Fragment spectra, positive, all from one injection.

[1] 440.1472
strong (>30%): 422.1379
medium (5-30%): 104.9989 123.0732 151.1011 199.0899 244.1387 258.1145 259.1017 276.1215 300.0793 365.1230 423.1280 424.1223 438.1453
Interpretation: Losses from the precursor: H2O to 422.1379. Candidate ion formulas, none certain: C19H23FN3O8+ (score 0.16, explains 77%). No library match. It comes off at 1.7 min.

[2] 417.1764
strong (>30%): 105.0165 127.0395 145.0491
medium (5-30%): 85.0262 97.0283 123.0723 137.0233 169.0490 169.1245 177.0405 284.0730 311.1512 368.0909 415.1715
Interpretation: By mass alone: 105.0165 C3H5O4+. Candidate ion formulas, none certain: C20H25N4O6+ (score 0.09, explains 72%). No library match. It comes off at 2.3 min.

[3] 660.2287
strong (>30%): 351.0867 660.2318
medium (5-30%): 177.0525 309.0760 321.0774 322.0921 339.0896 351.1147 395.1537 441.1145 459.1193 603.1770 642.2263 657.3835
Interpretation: No confident formula. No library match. It comes off at 2.5 min.

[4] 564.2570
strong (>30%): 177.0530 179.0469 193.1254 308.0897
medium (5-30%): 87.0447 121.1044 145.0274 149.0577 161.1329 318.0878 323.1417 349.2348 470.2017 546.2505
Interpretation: By mass alone: 161.1329 C12H17+, 87.0447 C4H7O2+. No confident formula. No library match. It comes off at 3.2 min.

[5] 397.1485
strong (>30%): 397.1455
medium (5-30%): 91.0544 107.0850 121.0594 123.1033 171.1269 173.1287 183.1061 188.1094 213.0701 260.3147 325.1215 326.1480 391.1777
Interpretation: By mass alone: 91.0544 C7H7+. Often a marker: 91.0544 (benzyl or tropylium); isomers are possible. No confident formula. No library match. It comes off at 4.0 min.

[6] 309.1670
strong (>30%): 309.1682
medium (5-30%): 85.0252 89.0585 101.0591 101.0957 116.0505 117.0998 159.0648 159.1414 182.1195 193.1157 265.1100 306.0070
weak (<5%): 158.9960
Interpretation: Ion formula probably C17H25O5+. The call may need more than this one scan. It comes off at 4.3 min.

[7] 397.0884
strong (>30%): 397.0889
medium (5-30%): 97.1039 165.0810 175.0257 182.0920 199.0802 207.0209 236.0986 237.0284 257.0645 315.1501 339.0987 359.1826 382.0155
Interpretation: Ion formula probably C19H18NaO8+. This ion alone may not settle the call. It comes off at 4.4 min.

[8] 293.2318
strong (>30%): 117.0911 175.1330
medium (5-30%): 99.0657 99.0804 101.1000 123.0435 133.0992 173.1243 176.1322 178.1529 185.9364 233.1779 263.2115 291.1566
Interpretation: Likely formula C15H32O5 ([M+H]+, ion C15H33O5+). Class: Organooxygen compounds. This scan alone may not settle the call. Estimated probability 0.91. It comes off at 4.5 min.
Assigned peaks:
  175.1330 C9H19O3+
  133.0992 C10H13+
  117.0911 C6H13O2+
  99.0804 C6H11O+
Candidates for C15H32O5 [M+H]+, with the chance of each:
  CC(O)COC(C)COC(C)COC(C)COC(C)C 13%
  CC(C)OC(C)COC(C)COC(C)COC(C)CO 3%
  not listed 84%

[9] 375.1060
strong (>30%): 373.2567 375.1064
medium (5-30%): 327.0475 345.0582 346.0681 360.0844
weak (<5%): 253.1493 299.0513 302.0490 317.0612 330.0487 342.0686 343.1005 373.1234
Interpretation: Composition C19H19O8+; not identified further. Class: Flavonoids. Estimated probability 1.00. It comes off at 5.2 min.
Assigned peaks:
  375.1064 C19H19O8+ (precursor)
  345.0582 C17H13O8+ (loss of C2H6)
  327.0475 C17H11O7+ (loss of C2H8O)
  299.0513 C16H11O6+ (loss of C3H8O2)

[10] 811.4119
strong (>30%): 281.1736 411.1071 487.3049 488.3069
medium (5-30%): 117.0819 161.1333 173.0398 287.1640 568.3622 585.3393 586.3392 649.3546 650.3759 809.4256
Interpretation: Losses from the precursor: C6H10O5 to 649.3546, C12H20O10 to 487.3049. No confident formula. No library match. It comes off at 6.0 min.

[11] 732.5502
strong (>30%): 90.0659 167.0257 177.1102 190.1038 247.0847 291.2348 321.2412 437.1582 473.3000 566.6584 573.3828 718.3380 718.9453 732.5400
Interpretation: Ion formula probably C36H78NO13+. This ion alone may not settle the call. It comes off at 6.8 min.

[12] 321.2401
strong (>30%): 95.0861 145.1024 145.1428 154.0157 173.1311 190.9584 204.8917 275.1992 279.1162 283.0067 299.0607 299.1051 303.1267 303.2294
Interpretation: Ion formula probably C20H33O3+. This scan alone may not settle the call. It comes off at 7.9 min.

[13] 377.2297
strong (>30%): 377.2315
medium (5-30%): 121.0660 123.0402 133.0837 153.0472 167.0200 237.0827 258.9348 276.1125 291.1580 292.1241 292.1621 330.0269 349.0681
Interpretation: Ion formula probably C20H34NaO5+. It comes off at 7.9 min.

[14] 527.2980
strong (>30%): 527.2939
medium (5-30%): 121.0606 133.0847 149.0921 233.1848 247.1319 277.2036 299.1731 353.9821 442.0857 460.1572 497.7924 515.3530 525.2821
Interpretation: No confident formula. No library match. It comes off at 8.0 min.

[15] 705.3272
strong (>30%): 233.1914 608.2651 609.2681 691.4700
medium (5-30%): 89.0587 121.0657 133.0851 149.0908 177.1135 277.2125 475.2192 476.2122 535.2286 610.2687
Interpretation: By mass alone: 89.0587 C4H9O2+. Often a marker: 89.0587 (polyethylene glycol unit); isomers are possible. No confident formula. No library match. It comes off at 8.8 min.

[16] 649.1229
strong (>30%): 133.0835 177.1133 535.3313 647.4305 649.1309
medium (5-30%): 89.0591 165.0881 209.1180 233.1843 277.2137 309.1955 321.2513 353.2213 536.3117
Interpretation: By mass alone: 89.0591 C4H9O2+. Often a marker: 89.0591 (polyethylene glycol unit); isomers are possible. No confident formula. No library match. It comes off at 11.2 min.

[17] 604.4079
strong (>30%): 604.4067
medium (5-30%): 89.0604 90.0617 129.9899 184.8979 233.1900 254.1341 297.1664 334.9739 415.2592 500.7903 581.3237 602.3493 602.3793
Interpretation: Ion formula probably C28H62NO10S+. The call may need more than this one scan. It comes off at 14.6 min.

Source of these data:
Organism or sample type: Citrus sinensis
MS platform: maXis 4G
Extract: ethanol (100%)
Material: leaf
Study: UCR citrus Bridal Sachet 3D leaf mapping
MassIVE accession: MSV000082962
